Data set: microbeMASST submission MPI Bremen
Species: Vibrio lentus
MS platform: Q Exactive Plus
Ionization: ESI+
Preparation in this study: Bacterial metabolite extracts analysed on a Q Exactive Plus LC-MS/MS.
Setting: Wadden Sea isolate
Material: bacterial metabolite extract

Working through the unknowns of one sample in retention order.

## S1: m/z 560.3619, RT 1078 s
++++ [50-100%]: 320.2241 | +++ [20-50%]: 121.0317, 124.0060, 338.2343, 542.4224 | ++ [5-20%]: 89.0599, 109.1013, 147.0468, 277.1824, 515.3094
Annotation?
Low-mass fragments fit 109.1013 C8H13+, 89.0599 C4H9O2+.

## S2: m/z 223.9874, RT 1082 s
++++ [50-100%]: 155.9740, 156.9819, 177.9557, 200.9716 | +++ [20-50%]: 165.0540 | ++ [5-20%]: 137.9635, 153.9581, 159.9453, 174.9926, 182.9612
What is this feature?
Likely inorganic or metal-containing ion.

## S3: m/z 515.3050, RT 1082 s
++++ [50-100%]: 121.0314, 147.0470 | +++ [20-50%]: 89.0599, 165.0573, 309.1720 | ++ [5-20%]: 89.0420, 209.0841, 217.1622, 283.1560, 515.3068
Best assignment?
Low-mass fragments fit 89.0599 C4H9O2+. Often a marker: 89.0599 (polyethylene glycol unit); isomers are possible.

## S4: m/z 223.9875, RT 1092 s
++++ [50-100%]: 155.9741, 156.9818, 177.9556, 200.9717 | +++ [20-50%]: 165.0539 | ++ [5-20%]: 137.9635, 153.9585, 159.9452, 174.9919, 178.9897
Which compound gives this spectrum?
Likely inorganic or metal-containing ion.

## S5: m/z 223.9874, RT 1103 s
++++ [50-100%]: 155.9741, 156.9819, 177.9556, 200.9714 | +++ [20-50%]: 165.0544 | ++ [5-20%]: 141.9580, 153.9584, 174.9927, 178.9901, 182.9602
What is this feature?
Likely inorganic or metal-containing ion.

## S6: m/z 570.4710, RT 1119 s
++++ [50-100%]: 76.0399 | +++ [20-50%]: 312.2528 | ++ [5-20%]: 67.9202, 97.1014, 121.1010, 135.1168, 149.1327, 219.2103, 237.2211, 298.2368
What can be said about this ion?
C33H64NO6+; most likely C33H63NO6 as [M+H]+. No structure assigned. Class: Carboxylic acids and derivatives.
Peaks: 312.2528 C18H34NO3+; 298.2368 C17H32NO3+; 237.2211 C16H29O+; 219.2103 C16H27+; 149.1327 C11H17+; 135.1168 C10H15+; 121.1010 C9H13+; 97.1014 C7H13+; 76.0399 C2H6NO2+

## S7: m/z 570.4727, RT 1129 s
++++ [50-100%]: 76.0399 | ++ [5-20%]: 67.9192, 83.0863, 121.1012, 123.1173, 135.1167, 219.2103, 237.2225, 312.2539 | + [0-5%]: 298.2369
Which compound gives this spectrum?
C33H64NO6+; most likely C33H63NO6 as [M+H]+. No structure assigned. Class: Carboxylic acids and derivatives.
Peaks: 312.2539 C18H34NO3+; 298.2369 C17H32NO3+; 219.2103 C16H27+; 135.1167 C10H15+; 123.1173 C9H15+; 121.1012 C9H13+; 83.0863 C6H11+; 76.0399 C2H6NO2+
Possible structures for C33H63NO6 [M+H]+ (probability): CC(C)CCCCCCCCCCC(CC(=O)NCC(=O)O)OC(=O)CC(O)CCCCCCCCCC(C)C (in silico): 20%; not listed: 80%

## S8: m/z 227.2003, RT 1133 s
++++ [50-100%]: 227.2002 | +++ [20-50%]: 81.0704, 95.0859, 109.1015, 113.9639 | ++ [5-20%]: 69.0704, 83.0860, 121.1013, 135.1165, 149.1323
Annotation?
C14H27O2+; most likely C14H26O2 as [M+H]+. No structure assigned.
Peaks: 227.2002 C14H27O2+ precursor; 149.1323 C11H17+ (loss of C3H10O2); 121.1013 C9H13+; 109.1015 C8H13+; 95.0859 C7H11+; 83.0860 C6H11+; 81.0704 C6H9+; 69.0704 C5H9+
Possible structures for C14H26O2 [M+H]+ (probability): 14-hydroxytetradec-9-en-2-one, CC(=O)CCCCCCC=CCCCCO: 25%; tetradecane-2,13-dione, CC(=O)CCCCCCCCCCC(C)=O: 3%; not listed: 72%
